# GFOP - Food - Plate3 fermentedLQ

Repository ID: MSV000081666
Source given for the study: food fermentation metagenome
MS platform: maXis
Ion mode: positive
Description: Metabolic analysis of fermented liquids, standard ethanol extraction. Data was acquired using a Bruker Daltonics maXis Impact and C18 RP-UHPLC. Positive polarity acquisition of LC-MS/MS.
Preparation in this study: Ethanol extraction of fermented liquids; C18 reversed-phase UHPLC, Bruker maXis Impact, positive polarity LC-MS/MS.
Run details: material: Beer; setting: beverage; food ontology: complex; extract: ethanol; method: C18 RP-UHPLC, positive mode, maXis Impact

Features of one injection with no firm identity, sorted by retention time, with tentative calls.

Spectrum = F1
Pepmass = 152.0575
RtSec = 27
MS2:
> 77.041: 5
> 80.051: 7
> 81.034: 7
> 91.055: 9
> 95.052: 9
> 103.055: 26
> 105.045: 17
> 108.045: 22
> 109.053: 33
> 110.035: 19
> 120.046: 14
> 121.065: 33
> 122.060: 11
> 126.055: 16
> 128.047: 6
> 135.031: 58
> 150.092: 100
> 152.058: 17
Ion formula C5H6N5O+; adduct and structure open.

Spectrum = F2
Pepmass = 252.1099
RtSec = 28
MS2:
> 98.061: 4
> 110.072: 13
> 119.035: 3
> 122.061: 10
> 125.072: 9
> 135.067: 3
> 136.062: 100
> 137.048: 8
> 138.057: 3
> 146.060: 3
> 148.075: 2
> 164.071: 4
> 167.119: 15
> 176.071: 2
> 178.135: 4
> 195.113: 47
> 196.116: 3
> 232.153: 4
Tentatively Deoxyadenosine, Nc1ncnc2c1ncn2C1CC(O)C(CO)O1 or a related isomer (C10H13N5O3, [M+H]+).
Ranked candidates for C10H13N5O3 [M+H]+: Deoxyadenosine, Nc1ncnc2c1ncn2C1CC(O)C(CO)O1 (0.40) | 5'-deoxyadenosine, CC1OC(n2cnc3c(N)ncnc32)C(O)C1O (0.06) | cordycepin, Nc1ncnc2c1ncn2C1OC(CO)CC1O (0.05) | not listed (0.49)
Peak assignments: 110.072 C5H8N3+ | 122.061 C7H8NO+ | 125.072 C6H9N2O+ | 136.062 C5H6N5+

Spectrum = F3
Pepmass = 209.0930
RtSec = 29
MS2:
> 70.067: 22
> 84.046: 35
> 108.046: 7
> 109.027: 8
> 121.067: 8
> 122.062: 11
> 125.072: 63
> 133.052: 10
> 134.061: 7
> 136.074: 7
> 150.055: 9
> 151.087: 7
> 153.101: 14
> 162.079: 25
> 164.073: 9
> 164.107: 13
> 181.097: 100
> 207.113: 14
Ion formula probably C10H13N2O3+.
Peak assignments: 84.046 C4H6NO+ | 108.046 C6H6NO+ | 121.067 C8H9O+ (loss of C2H4N2O2) | 122.062 C7H8NO+ (loss of C3H5NO2) | 125.072 C6H9N2O+ (loss of C4H4O2) | 134.061 C8H8NO+ (loss of C2H5NO2) | 150.055 C8H8NO2+ (loss of C2H5NO) | 151.087 C8H11N2O+ (loss of C2H2O2) | 164.073 C9H10NO2+ (loss of CH3NO) | 181.097 C9H13N2O2+ (loss of CO)

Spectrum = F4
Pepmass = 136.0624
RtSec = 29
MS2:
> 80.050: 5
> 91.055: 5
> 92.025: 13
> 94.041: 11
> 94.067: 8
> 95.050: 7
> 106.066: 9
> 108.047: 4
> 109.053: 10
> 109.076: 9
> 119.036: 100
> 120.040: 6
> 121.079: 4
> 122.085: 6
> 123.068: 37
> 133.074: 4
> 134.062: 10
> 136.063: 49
Losses from the precursor: NH3 to 119.036, HCN to 109.053.

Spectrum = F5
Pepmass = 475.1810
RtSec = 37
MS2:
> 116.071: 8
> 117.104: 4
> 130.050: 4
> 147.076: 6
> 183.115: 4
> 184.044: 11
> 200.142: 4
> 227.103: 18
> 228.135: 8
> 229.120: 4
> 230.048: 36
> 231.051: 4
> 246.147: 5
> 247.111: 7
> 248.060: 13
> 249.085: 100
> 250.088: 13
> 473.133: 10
Tentatively PyroGlu-Pro, O=C1CCC(C(=O)N2CCCC2C(=O)O)N1 or a related isomer (C10H14N2O4, [2M+Na]+). Likely class: Carboxylic acids and derivatives. Another ion of the same compound would help confirm this.
Peak assignments: 116.071 C5H10NO2+ | 147.076 C5H11N2O3+ | 230.048 C12H8NO4+

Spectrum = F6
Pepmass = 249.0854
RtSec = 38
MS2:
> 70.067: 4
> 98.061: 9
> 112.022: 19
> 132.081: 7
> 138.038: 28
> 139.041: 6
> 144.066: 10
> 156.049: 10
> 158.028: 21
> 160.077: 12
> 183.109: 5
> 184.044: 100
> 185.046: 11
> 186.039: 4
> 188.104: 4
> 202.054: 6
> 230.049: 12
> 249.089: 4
Ion formula C10H14N2NaO4+; adduct and structure open. Another ion of the same compound would help confirm this.

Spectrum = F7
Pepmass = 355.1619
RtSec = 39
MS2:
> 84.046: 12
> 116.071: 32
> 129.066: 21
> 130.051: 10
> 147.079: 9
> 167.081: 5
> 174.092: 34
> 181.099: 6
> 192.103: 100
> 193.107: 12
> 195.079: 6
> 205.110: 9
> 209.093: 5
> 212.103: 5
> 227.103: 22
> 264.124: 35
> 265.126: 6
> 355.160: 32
By mass alone: 130.051 C5H8NO3+, 116.071 C5H10NO2+, 84.046 C4H6NO+.

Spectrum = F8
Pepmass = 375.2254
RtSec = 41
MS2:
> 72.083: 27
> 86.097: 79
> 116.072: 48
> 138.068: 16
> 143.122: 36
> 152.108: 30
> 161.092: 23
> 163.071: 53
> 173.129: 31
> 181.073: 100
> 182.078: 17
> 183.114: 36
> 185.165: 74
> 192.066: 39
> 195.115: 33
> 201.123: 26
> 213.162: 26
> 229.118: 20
Likely formula C16H30N4O6 ([M+H]+, ion C16H31N4O6+). A better scan would help confirm this.
Peak assignments: 72.083 C4H10N+ | 86.097 C5H12N+ | 116.072 C5H10NO2+ | 138.068 C6H8N3O+ | 152.108 C9H14NO+ | 161.092 C6H13N2O3+ | 163.071 C5H11N2O4+ | 173.129 C8H17N2O2+ | 183.114 C9H15N2O2+ | 185.165 C10H21N2O+ | 192.066 C10H10NO3+ | 195.115 C10H15N2O2+ | 213.162 C11H21N2O2+ | 229.118 C10H17N2O4+

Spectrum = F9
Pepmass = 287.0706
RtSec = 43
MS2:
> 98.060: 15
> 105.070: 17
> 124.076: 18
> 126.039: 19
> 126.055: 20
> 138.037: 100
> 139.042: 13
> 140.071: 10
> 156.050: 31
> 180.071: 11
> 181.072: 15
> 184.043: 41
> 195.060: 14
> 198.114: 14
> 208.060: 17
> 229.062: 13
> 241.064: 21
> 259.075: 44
Ion formula probably C11H15N2O5S+.
Peak assignments: 98.060 C5H8NO+ | 105.070 C8H9+ | 124.076 C7H10NO+ | 126.039 C6H8NS+ | 126.055 C6H8NO2+ | 138.037 C7H8NS+ | 140.071 C7H10NO2+ | 156.050 C7H10NOS+ | 184.043 C8H10NO2S+ | 195.060 C9H11N2OS+ (loss of C2H4O4) | 208.060 C10H10NO4+ (loss of CH5NOS) | 241.064 C10H13N2O3S+ (loss of CH2O2) | 259.075 C10H15N2O4S+ (loss of CO)

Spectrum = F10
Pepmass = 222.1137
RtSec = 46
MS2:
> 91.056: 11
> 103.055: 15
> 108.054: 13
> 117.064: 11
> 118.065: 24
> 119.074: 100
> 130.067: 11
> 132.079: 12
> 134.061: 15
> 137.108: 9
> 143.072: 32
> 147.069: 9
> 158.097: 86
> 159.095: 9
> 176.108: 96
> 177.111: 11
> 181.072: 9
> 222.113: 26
Tentatively 2-(2-oxopropylamino)-3-phenylpropanoic acid, CC(=O)CNC(Cc1ccccc1)C(=O)O (C12H15NO3, [M+H]+). Likely class: Carboxylic acids and derivatives.
Ranked candidates for C12H15NO3 [M+H]+: 2-(2-oxopropylamino)-3-phenylpropanoic acid, CC(=O)CNC(Cc1ccccc1)C(=O)O (0.60) | not listed (0.40)
Peak assignments: 91.056 C7H7+ | 103.055 C8H7+ | 118.065 C8H8N+ | 130.067 C9H8N+ (loss of C3H8O3) | 134.061 C8H8NO+ (loss of C4H8O2) | 143.072 C7H11O3+ (loss of C5H5N) | 158.097 C11H12N+ (loss of CH2O2 + H2O) | 176.108 C11H14NO+ (loss of CH2O2) | 222.113 precursor

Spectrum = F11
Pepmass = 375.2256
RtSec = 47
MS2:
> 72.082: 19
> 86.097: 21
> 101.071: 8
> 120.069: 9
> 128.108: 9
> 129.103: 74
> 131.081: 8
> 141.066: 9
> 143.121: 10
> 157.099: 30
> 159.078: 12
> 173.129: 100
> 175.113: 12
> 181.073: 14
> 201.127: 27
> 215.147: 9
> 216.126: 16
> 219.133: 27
Likely formula C16H30N4O6 ([M+H]+, ion C16H31N4O6+). A better scan would help confirm this.
Peak assignments: 72.082 C4H10N+ | 86.097 C5H12N+ | 101.071 C4H9N2O+ | 128.108 C7H14NO+ | 129.103 C6H13N2O+ | 131.081 C5H11N2O2+ | 141.066 C6H9N2O2+ | 157.099 C7H13N2O2+ | 159.078 C6H11N2O3+ | 173.129 C8H17N2O2+ | 175.113 C12H15O+ | 216.126 C10H18NO4+

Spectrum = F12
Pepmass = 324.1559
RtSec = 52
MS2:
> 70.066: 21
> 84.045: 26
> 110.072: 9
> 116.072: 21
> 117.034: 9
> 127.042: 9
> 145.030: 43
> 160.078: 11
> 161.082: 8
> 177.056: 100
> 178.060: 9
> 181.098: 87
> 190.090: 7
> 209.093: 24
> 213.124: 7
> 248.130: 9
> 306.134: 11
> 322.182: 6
Likely formula C15H21N3O5 ([M+H]+, ion C15H22N3O5+).
Ranked candidates for C15H21N3O5 [M+H]+: O=C1CCC(C(=O)N2CCCC2C(=O)N2CCCC2C(=O)O)N1 (in silico) (0.22) | not listed (0.78)
Peak assignments: 70.066 C4H8N+ | 84.045 C4H6NO+ | 110.072 C5H8N3+ | 116.072 C5H10NO2+ | 117.034 C8H5O+ | 145.030 C9H5O2+ | 160.078 C10H10NO+ | 161.082 C7H13O4+ | 177.056 C10H9O3+ | 181.098 C9H13N2O2+ | 209.093 C10H13N2O3+ | 213.124 C10H17N2O3+ | 248.130 C14H18NO3+ (loss of CH4N2O2)

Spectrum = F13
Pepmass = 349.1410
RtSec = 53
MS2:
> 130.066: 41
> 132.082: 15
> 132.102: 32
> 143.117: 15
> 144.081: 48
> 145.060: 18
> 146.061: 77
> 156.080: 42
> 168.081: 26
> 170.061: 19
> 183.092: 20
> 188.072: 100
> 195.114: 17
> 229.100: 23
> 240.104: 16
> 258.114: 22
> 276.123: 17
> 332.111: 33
Likely formula C17H20N2O6 ([M+H]+, ion C17H21N2O6+).
Peak assignments: 130.066 C9H8N+ | 132.082 C9H10N+ | 132.102 C6H14NO2+ | 144.081 C10H10N+ | 146.061 C9H8NO+ | 168.081 C12H10N+ | 170.061 C11H8NO+ | 183.092 C12H11N2+ | 188.072 C11H10NO2+ | 195.114 C10H15N2O2+ | 229.100 C13H13N2O2+ | 240.104 C15H14NO2+ | 258.114 C15H16NO3+ (loss of C2H5NO3) | 276.123 C15H18NO4+ (loss of C2H3NO2)

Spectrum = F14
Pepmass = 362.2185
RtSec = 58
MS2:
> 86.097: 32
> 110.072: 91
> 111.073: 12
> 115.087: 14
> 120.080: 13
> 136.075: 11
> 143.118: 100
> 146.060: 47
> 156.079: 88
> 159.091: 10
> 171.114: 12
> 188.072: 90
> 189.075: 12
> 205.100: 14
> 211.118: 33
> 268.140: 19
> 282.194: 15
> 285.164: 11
By mass alone: 115.087 C5H11N2O+, 86.097 C5H12N+. Possible markers: 86.097 (leucine or isoleucine immonium).

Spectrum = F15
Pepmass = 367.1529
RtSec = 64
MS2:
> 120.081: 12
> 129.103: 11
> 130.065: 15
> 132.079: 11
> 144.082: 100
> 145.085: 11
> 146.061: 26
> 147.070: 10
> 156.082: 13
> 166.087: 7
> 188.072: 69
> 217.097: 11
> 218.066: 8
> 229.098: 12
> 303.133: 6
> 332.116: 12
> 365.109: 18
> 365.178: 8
Likely formula C17H22N2O7 ([M+H]+, ion C17H23N2O7+).
Ranked candidates for C17H22N2O7 [M+H]+: 1-beta-D-Glucopyranosyl-L-tryptophan, NC(Cc1cn(C2OC(CO)C(O)C(O)C2O)c2ccccc12)C(=O)O (0.15) | O=C(O)C(Cc1c[nH]c2ccccc12)NCC(=O)C(O)C(O)C(O)CO (0.07) | N-(1-Deoxy-1-fructosyl)tryptophan, O=C(O)C(Cc1c[nH]c2ccccc12)NCC1(O)OC(CO)C(O)C1O (0.05) | O=C(O)C(Cc1c[nH]c2ccccc12)NC1(CO)OCC(O)C(O)C1O (0.04) | O=C(O)C(Cc1c[nH]c2ccccc12)NC1OC(CO)C(O)C(O)C1O (0.04) | not listed (0.65)
Peak assignments: 120.081 C8H10N+ | 129.103 C6H13N2O+ | 130.065 C9H8N+ | 144.082 C10H10N+ | 146.061 C9H8NO+ | 156.082 C11H10N+ | 166.087 C9H12NO2+ | 188.072 C11H10NO2+ | 217.097 C12H13N2O2+ | 218.066 C8H12NO6+ | 229.098 C13H13N2O2+ | 332.116 C17H18NO6+ (loss of H2O + NH3)

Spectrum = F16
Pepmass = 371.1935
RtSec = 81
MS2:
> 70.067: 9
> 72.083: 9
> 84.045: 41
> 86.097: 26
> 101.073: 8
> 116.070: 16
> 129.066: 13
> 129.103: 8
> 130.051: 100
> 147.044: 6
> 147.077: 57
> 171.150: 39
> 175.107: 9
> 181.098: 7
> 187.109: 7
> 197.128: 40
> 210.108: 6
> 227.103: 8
Likely formula C16H26N4O6 ([M+H]+, ion C16H27N4O6+). Likely class: Carboxylic acids and derivatives.
Ranked candidates for C16H26N4O6 [M+H]+: CC(C)CC(NC(=O)C1CCC(=O)N1)C(=O)NC(CCC(N)=O)C(=O)O (in silico) (0.07) | CCC(C)C(NC(=O)C1CCC(=O)N1)C(=O)NC(CCC(N)=O)C(=O)O (in silico) (0.05) | not listed (0.88)
Peak assignments: 84.045 C4H6NO+ | 86.097 C5H12N+ | 129.066 C5H9N2O2+ | 129.103 C6H13N2O+ | 130.051 C5H8NO3+ | 147.077 C5H11N2O3+ | 171.150 C9H19N2O+ | 175.107 C7H15N2O3+ | 181.098 C9H13N2O2+ | 187.109 C8H15N2O3+ | 197.128 C10H17N2O2+ | 210.108 C6H16N3O5+ | 227.103 C10H15N2O4+

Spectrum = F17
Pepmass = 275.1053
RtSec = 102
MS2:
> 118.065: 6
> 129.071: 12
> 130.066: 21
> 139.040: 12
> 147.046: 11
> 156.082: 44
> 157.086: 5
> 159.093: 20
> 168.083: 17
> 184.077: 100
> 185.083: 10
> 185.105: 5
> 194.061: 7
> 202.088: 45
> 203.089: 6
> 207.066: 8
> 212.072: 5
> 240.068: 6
Formula candidates: C14H15N2O4+ (score 0.81, explains 97%). If right, neutral C14H14N2O4, [M+H]+. Assuming C14H15N2O4+: peaks explained: 240.068 C14H10NO3+, 212.072 C13H10NO2+, 207.066 C11H11O4+, 202.088 C12H12NO2+, 194.061 C13H8NO+, 184.077 C12H10NO+, 168.083 C12H10N+, 159.093 C10H11N2+, 156.082 C11H10N+, 147.046 C9H7O2+, 139.040 C7H7O3+, 130.066 C9H8N+, 129.071 C10H9+, 118.065 C8H8N+.

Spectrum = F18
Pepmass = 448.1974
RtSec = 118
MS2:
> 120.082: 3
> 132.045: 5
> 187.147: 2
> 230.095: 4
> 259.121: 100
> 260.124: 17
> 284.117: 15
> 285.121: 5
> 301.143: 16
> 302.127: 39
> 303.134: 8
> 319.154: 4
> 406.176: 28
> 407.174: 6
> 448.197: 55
Tentatively NC1=NC2NCC(CNc3ccc(C(=O)NC(CCC(=O)O)C(=O)O)cc3)NC2C(=O)N1 (C19H25N7O6, [M+H]+). Likely class: Carboxylic acids and derivatives.
Ranked candidates for C19H25N7O6 [M+H]+: NC1=NC2NCC(CNc3ccc(C(=O)NC(CCC(=O)O)C(=O)O)cc3)NC2C(=O)N1 (0.57) | not listed (0.43)
Peak assignments: 132.045 C8H6NO+ | 302.127 C14H16N5O3+ | 406.176 C18H24N5O6+ (loss of CH2N2) | 407.174 C17H23N6O6+ (loss of C2H3N) | 448.197 precursor

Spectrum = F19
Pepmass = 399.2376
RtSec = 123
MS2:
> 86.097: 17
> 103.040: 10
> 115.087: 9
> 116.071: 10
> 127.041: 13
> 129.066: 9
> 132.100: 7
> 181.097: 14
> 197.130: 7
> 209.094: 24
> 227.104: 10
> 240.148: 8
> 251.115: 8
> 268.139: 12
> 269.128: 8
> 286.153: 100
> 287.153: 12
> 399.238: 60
Likely formula C17H30N6O5 ([M+H]+, ion C17H31N6O5+).
Peak assignments: 86.097 C5H12N+ | 103.040 C4H7O3+ | 115.087 C5H11N2O+ | 116.071 C5H10NO2+ | 127.041 C6H7O3+ | 197.130 C10H17N2O2+ | 209.094 C10H13N2O3+ | 227.104 C10H15N2O4+ | 240.148 C10H18N5O2+ | 251.115 C11H15N4O3+ | 286.153 C11H20N5O4+ | 287.153 C15H19N4O2+ | 399.238 precursor

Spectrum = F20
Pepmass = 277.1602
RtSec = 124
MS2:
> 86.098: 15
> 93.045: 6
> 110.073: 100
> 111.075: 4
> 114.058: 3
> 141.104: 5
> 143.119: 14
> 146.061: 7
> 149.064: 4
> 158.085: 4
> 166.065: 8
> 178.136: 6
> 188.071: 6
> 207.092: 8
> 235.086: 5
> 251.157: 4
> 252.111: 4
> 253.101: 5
By mass alone: 86.098 C5H12N+. Formula candidates: C12H25N2O3S+ (score 0.09, explains 56%).

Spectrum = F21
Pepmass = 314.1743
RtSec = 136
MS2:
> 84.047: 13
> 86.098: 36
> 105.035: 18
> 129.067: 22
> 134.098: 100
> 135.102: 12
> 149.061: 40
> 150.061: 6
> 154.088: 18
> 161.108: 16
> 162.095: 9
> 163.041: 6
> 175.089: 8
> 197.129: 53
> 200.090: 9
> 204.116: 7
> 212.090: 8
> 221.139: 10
By mass alone: 154.088 C8H12NO2+, 134.098 C9H12N+, 86.098 C5H12N+. Possible markers: 86.098 (leucine or isoleucine immonium).

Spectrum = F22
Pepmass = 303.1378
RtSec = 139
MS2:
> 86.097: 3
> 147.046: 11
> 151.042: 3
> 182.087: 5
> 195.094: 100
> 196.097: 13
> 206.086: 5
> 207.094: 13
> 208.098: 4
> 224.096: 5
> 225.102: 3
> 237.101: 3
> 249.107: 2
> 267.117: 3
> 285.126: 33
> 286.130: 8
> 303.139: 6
Tentatively Aspergillspin B, OCC(O)C(O)CC(O)c1nccc2c1[nH]c1ccccc12 (C16H18N2O4, [M+H]+). Likely class: Harmala alkaloids.
Ranked candidates for C16H18N2O4 [M+H]+: Aspergillspin B, OCC(O)C(O)CC(O)c1nccc2c1[nH]c1ccccc12 (0.62) | not listed (0.38)
Peak assignments: 147.046 C9H7O2+ | 195.094 C13H11N2+ | 207.094 C14H11N2+ (loss of C2H8O4) | 285.126 C16H17N2O3+ (loss of H2O) | 303.139 precursor

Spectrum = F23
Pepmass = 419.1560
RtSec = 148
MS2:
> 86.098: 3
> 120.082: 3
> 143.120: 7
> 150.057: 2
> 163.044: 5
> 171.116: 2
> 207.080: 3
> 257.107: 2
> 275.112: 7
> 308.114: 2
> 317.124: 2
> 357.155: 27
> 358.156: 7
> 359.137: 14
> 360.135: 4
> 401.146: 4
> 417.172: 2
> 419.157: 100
Losses from the precursor: H2O to 401.146, C2H4O2 to 359.137. By mass alone: 143.120 C7H15N2O+, 120.082 C8H10N+, 86.098 C5H12N+. Formula candidates: C22H25ClFN2O3+ (score 0.37, explains 93%); C21H25FN2O4P+ (score 0.33, explains 96%); C20H21F2N4O4+ (score 0.29, explains 96%).

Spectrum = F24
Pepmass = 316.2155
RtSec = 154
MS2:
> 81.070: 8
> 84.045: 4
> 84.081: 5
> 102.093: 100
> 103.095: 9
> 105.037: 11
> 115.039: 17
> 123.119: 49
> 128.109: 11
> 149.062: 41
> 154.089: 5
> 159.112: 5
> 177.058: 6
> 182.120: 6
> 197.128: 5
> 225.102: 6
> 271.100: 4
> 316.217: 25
Likely formula C16H29NO5 ([M+H]+, ion C16H30NO5+). Likely class: Fatty Acyls.
Ranked candidates for C16H29NO5 [M+H]+: COC(=O)CCC(=O)OCCN1C(C)(C)CC(O)CC1(C)C (0.21) | COC(=O)CCC(=O)OC1CC(C)(C)N(CCO)C(C)(C)C1 (in silico) (0.06) | not listed (0.73)
Peak assignments: 81.070 C6H9+ | 84.045 C4H6NO+ | 84.081 C5H10N+ | 102.093 C5H12NO+ | 115.039 C5H7O3+ | 123.119 C9H15+ | 128.109 C7H14NO+ | 149.062 C9H9O2+ | 154.089 C8H12NO2+ | 182.120 C10H16NO2+ | 316.217 precursor

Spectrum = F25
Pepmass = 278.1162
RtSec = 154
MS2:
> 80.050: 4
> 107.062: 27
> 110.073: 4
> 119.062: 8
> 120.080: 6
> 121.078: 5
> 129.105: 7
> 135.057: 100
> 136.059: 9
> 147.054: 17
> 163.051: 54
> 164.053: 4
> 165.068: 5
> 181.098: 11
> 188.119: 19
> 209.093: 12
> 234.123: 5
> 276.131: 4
Formula candidates: C13H16N3O4+ (score 0.30, explains 77%).
